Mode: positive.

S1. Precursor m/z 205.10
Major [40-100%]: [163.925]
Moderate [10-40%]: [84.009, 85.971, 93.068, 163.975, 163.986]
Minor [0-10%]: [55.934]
Reads as inorganic or metal-containing ion. This scan alone may not settle the call. Confidence 0.78. Eluted at 1.2 min.

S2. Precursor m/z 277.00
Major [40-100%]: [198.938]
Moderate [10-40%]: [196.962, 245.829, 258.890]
Reads as inorganic or metal-containing ion. This scan alone may not settle the call. Confidence 0.78. Eluted at 1.2 min.

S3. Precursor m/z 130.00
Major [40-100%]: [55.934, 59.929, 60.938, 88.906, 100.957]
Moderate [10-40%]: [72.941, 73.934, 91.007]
Reads as inorganic or metal-containing ion. Confidence 0.80. Eluted at 1.2 min.

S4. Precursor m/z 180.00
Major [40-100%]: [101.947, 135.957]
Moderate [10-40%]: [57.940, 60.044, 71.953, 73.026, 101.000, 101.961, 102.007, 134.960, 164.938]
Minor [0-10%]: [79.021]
Reads as inorganic or metal-containing ion. This scan alone may not settle the call. Confidence 0.78. Eluted at 1.2 min.

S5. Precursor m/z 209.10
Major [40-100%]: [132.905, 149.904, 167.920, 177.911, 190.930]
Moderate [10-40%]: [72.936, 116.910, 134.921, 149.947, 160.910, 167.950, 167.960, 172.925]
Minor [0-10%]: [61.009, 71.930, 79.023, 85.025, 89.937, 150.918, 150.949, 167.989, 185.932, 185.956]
Reads as inorganic or metal-containing ion. Confidence 0.80. Eluted at 1.2 min.

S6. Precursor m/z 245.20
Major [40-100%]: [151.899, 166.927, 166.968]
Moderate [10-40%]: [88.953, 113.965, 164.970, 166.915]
Reads as inorganic or metal-containing ion. This scan alone may not settle the call. Confidence 0.78. Eluted at 1.2 min.

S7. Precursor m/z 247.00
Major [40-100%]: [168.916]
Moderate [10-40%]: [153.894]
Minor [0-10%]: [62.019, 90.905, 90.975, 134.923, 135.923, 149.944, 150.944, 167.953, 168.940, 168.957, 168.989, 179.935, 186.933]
Reads as inorganic or metal-containing ion. Confidence 0.80. Eluted at 1.2 min.

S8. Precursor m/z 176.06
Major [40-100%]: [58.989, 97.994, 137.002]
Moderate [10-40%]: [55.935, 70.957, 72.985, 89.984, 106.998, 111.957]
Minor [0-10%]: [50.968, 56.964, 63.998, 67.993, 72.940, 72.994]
Reads as inorganic or metal-containing ion. This scan alone may not settle the call. Confidence 0.78. Eluted at 1.2 min.

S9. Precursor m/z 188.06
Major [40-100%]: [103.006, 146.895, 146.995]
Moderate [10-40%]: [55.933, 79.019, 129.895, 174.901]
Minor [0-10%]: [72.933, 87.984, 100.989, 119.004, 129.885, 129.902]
Reads as inorganic or metal-containing ion. This scan alone may not settle the call. Confidence 0.78. Eluted at 1.2 min.

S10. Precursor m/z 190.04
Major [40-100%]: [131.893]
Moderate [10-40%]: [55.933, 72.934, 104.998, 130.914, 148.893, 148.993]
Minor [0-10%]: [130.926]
Reads as inorganic or metal-containing ion. This scan alone may not settle the call. Confidence 0.78. Eluted at 1.2 min.

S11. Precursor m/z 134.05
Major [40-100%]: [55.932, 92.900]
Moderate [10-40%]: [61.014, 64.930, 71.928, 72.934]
Reads as inorganic or metal-containing ion. Confidence 0.80. Eluted at 1.2 min.

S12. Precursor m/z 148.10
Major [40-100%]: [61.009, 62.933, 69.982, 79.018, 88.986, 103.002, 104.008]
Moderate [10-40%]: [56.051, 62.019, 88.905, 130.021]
Reads as inorganic or metal-containing ion. This scan alone may not settle the call. Confidence 0.78. Eluted at 1.2 min.

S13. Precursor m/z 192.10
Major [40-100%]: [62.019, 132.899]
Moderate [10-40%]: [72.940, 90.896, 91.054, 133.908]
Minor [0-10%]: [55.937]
Reads as inorganic or metal-containing ion. This scan alone may not settle the call. Confidence 0.78. Eluted at 1.2 min.

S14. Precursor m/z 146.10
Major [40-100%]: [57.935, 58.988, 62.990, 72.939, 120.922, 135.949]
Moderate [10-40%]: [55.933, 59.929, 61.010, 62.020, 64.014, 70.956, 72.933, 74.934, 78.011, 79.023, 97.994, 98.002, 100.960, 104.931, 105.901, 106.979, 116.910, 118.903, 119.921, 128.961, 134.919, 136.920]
Reads as inorganic or metal-containing ion. This scan alone may not settle the call. Confidence 0.78. Eluted at 1.2 min.

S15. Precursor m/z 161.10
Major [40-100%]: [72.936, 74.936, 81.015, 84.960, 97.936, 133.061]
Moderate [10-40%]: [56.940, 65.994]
Reads as inorganic or metal-containing ion. This scan alone may not settle the call. Confidence 0.78. Eluted at 1.3 min.

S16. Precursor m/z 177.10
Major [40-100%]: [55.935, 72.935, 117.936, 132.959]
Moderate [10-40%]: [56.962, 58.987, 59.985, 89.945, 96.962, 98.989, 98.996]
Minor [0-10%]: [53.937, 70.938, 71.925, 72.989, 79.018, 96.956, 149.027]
Reads as inorganic or metal-containing ion. Confidence 0.80. Eluted at 1.3 min.

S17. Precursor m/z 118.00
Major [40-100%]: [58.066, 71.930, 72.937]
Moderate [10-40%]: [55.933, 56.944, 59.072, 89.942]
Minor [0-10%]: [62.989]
Reads as inorganic or metal-containing ion. Confidence 0.80. Eluted at 1.3 min.

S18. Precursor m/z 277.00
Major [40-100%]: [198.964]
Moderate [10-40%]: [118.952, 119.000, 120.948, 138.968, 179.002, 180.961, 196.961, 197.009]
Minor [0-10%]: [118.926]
Reads as inorganic or metal-containing ion. This scan alone may not settle the call. Confidence 0.78. Eluted at 1.3 min.

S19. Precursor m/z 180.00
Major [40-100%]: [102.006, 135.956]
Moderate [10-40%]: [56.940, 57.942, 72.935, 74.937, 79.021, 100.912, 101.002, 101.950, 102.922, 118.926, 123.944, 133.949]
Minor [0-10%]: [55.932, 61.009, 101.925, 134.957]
Reads as inorganic or metal-containing ion. This scan alone may not settle the call. Confidence 0.78. Eluted at 1.3 min.

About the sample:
MS platform: ABI Sciex 5600 TripleTOF
Run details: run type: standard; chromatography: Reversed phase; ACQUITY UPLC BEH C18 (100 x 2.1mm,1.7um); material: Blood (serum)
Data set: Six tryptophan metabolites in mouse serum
